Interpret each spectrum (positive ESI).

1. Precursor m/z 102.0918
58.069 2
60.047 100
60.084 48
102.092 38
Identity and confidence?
Ion formula probably C5H12NO+. Elutes at 70 s.

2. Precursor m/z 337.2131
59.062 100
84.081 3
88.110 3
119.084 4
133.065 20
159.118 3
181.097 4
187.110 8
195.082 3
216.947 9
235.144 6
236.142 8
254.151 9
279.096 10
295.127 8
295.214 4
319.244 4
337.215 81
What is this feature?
Ion formula probably C18H34KO3+. Another ion of the same compound would help confirm this. Elutes at 70 s.

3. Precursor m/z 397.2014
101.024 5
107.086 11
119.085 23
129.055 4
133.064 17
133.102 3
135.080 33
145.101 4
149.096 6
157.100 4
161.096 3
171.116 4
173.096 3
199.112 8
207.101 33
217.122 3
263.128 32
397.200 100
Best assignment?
Ion formula probably C24H29O5+. Elutes at 71 s.
Fragment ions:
  101.024 C4H5O3+
  107.086 C8H11+
  119.085 C9H11+
  129.055 C6H9O3+
  133.064 C9H9O+
  133.102 C10H13+
  135.080 C9H11O+
  145.101 C11H13+
  149.096 C10H13O+
  157.100 C12H13+
  161.096 C11H13O+
  171.116 C13H15+
  173.096 C12H13O+
  199.112 C14H15O+
  207.101 C12H15O3+
  217.122 C14H17O2+
  263.128 C15H19O4+
  397.200 C24H29O5+ (precursor)
Candidates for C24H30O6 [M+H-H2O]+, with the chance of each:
  Dimethyldibenzylidene sorbitol, Cc1ccc(C2OC3COC(c4ccc(C)c(C)c4)OC3C(C(O)CO)O2)cc1C (0.10)
  Cc1cc(C)cc(C2OC3COC(c4cc(C)cc(C)c4)OC3C(C(O)CO)O2)c1 (0.03)
  not listed (0.87)

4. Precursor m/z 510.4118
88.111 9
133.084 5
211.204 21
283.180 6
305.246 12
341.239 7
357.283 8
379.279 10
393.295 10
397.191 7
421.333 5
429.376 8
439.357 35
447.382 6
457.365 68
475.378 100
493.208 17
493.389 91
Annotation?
Ion formula probably C30H56NO5+. This scan alone may not settle the call. Elutes at 71 s.
Fragment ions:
  88.111 C5H14N+
  211.204 C14H27O+
  305.246 C20H33O2+
  421.333 C26H45O4+
  429.376 C29H49O2+
  439.357 C30H47O2+
  447.382 C29H51O3+
  457.365 C30H49O3+
  475.378 C30H51O4+
  493.389 C30H53O5+

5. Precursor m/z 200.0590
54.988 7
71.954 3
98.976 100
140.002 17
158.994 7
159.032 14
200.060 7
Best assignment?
Reads as calcium adduct ion (CaC7H14NO3+). Elutes at 73 s.

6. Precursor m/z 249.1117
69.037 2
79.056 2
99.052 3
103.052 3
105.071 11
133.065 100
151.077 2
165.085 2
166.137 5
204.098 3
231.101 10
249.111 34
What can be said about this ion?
Ion C14H17O4+, likely [M+H]+ of C14H16O4; structure open. This scan alone may not settle the call. Elutes at 73 s.
Fragment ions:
  105.071 C8H9+
  133.065 C9H9O+
  231.101 C14H15O3+
  249.111 C14H17O4+ (precursor)

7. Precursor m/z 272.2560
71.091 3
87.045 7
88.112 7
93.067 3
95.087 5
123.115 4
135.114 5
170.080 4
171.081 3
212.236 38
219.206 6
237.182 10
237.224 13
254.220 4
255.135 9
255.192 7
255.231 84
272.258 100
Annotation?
Ion formula probably C16H34NO2+. Elutes at 73 s.
Fragment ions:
  87.045 C4H7O2+
  88.112 C5H14N+
  95.087 C7H11+
  212.236 C14H30N+
  255.231 C16H31O2+
  272.258 C16H34NO2+ (precursor)

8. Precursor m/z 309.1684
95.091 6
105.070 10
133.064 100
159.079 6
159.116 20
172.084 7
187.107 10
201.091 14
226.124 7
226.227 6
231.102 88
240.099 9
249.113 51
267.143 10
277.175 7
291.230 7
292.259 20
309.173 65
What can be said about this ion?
Small ions: 105.070 C8H9+. Elutes at 73 s.

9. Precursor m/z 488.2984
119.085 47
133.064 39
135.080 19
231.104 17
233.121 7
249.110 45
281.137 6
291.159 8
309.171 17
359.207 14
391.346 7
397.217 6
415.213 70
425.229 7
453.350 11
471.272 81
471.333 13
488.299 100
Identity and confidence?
Ion formula probably C28H42NO6+. Elutes at 74 s.
Fragment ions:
  119.085 C9H11+
  133.064 C9H9O+
  135.080 C9H11O+
  249.110 C14H17O4+
  281.137 C15H21O5+
  291.159 C17H23O4+
  309.171 C17H25O5+
  415.213 C24H31O6+
  425.229 C26H33O5+
  471.272 C28H39O6+
  488.299 C28H42NO6+ (precursor)

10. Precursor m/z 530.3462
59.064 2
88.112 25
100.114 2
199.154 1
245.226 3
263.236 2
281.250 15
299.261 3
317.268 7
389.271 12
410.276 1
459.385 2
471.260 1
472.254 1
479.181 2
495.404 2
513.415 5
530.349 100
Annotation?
Small ions: 88.112 C5H14N+. Formula candidates: C31H48NO6+, score 0.31. Elutes at 74 s.

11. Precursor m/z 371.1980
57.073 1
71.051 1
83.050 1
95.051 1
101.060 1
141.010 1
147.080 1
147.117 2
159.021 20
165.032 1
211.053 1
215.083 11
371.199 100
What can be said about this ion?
Reads as metal adduct ion. Elutes at 75 s.

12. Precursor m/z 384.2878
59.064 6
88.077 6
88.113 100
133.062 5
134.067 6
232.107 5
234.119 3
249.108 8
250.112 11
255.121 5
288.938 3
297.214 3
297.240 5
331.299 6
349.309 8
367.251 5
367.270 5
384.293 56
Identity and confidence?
Small ions: 88.113 C5H14N+, 88.077 C4H10NO+. Elutes at 75 s.

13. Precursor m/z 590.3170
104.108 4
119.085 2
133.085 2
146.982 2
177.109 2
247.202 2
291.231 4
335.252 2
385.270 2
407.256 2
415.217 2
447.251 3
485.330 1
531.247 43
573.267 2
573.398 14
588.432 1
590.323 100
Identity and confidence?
Probably LPC 22:6, C30H50NO7P, as [M+Na]+. Elutes at 77 s.
Fragment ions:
  104.108 C5H14NO+
  247.202 C15H28NaO+
  531.247 C27H41NaO7P+
  590.323 C30H50NNaO7P+ (precursor)

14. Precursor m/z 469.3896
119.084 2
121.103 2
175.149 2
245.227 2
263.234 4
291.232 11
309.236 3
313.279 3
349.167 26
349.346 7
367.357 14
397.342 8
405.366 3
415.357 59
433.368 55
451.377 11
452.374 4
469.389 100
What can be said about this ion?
Ion C28H53O5+, likely [M+H]+ of C28H52O5; structure open. Elutes at 86 s.
Fragment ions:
  349.346 C24H45O+
  367.357 C24H47O2+
  415.357 C28H47O2+
  433.368 C28H49O3+
  451.377 C28H51O4+
  469.389 C28H53O5+ (precursor)

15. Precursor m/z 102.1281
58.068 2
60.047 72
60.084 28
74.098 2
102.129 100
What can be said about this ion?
Ion formula probably C6H16N+. Elutes at 90 s.

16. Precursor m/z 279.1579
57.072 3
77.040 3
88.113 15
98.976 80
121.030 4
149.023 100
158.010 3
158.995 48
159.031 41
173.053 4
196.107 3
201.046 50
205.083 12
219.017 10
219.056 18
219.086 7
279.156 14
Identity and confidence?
Reads as calcium adduct ion (CaC10H27N2O4+). Elutes at 91 s.

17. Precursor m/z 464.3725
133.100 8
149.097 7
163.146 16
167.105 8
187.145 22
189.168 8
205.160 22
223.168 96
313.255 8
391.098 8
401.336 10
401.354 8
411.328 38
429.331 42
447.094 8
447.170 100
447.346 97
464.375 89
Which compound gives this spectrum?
Ion formula probably C28H50NO4+. This scan alone may not settle the call. Elutes at 91 s.
Fragment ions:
  133.100 C10H13+
  149.097 C10H13O+
  167.105 C10H15O2+
  205.160 C14H21O+
  223.168 C14H23O2+
  411.328 C28H43O2+
  447.346 C28H47O4+
  464.375 C28H50NO4+ (precursor)

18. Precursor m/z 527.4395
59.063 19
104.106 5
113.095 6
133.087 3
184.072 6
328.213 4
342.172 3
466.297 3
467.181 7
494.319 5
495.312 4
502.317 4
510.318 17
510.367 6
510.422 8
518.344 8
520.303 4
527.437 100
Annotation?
Small ions: 104.106 C5H14NO+. Often a marker: 104.106 (choline); isomers are possible. Elutes at 92 s.

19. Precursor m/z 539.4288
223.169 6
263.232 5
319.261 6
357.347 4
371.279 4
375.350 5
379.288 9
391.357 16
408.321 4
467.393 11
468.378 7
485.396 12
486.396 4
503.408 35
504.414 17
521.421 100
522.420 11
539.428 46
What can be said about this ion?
Ion C32H59O6+, likely [M+H]+ of C32H58O6; structure open. Elutes at 92 s.
Fragment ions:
  223.169 C14H23O2+
  319.261 C21H35O2+
  371.279 C21H39O5+
  391.357 C26H47O2+
  485.396 C32H53O3+
  503.408 C32H55O4+
  521.421 C32H57O5+
  539.428 C32H59O6+ (precursor)
Candidates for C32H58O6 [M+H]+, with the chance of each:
  13,20-dioxodotriacontanedioic acid, O=C(O)CCCCCCCCCCCC(=O)CCCCCCC(=O)CCCCCCCCCCCC(=O)O (0.11)
  not listed (0.89)

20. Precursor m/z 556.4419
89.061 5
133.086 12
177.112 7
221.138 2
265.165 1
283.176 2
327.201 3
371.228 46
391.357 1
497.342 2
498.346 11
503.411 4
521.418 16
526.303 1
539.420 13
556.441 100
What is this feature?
[M+NH4]+ of C28H58O9; a weak lead is Octaethylene glycol monododecyl ether, CCCCCCCCCCCCOCCOCCOCCOCCOCCOCCOCCOCCO or something close to it. Elutes at 92 s.
Fragment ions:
  89.061 C4H9O2+
  133.086 C6H13O3+
  177.112 C8H17O4+
  221.138 C10H21O5+
  327.201 C14H31O8+
  371.228 C16H35O9+
  556.441 C28H62NO9+ (precursor)
Candidates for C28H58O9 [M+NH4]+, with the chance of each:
  Octaethylene glycol monododecyl ether, CCCCCCCCCCCCOCCOCCOCCOCCOCCOCCOCCOCCO (0.60)
  CCCCCCCCCCC(C)OCCOCCOCCOCCOCCOCCOCCOCCO (in silico) (0.03)
  not listed (0.37)

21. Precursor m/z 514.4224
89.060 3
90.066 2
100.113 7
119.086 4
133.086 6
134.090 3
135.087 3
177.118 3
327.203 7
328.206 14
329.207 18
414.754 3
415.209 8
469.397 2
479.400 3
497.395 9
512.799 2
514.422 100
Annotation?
Neutral losses: NH3 to 497.395. Small ions: 119.086 C9H11+, 100.113 C6H14N+, 89.060 C4H9O2+. Often a marker: 89.060 (polyethylene glycol unit); isomers are possible. Elutes at 94 s.

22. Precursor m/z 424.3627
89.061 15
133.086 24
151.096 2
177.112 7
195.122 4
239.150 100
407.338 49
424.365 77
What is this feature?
Likely Laureth-5, CCCCCCCCCCCCOCCOCCOCCOCCOCCO or a close isomer (C22H46O6, [M+NH4]+). Elutes at 100 s.
Fragment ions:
  239.150 C10H23O6+
  407.338 C22H47O6+
  424.365 C22H50NO6+ (precursor)
Candidates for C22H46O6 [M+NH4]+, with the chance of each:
  Laureth-5, CCCCCCCCCCCCOCCOCCOCCOCCOCCO (0.78)
  CCCCCCCCCCC(C)OCCOCCOCCOCCOCCO (0.04)
  not listed (0.18)

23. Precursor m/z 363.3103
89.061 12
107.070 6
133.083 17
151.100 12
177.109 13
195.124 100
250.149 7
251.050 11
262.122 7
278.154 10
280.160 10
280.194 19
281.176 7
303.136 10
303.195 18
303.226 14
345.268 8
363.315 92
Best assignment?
Small ions: 107.070 C4H11O3+, 89.061 C4H9O2+. Elutes at 106 s.

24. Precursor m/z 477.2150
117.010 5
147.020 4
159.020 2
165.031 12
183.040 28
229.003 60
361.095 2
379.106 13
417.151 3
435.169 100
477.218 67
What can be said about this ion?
Ion formula probably C22H39O7P2+. Elutes at 106 s.
Fragment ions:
  147.020 C5H8O3P+
  165.031 C5H10O4P+
  229.003 C5H11O6P2+
  379.106 C15H25O7P2+
  435.169 C19H33O7P2+
  477.218 C22H39O7P2+ (precursor)

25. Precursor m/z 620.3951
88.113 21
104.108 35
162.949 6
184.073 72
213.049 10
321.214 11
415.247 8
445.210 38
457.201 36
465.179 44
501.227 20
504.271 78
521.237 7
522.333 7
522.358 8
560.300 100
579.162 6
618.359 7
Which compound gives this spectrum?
Ion formula probably C31H59NO9P+. Elutes at 107 s.

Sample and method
Sample origin: Homo sapiens
Sample: method: reversed-phase LC-MS, positive mode, QTOF; treatment: peak exercise; material: plasma; clinical group: healthy control
Data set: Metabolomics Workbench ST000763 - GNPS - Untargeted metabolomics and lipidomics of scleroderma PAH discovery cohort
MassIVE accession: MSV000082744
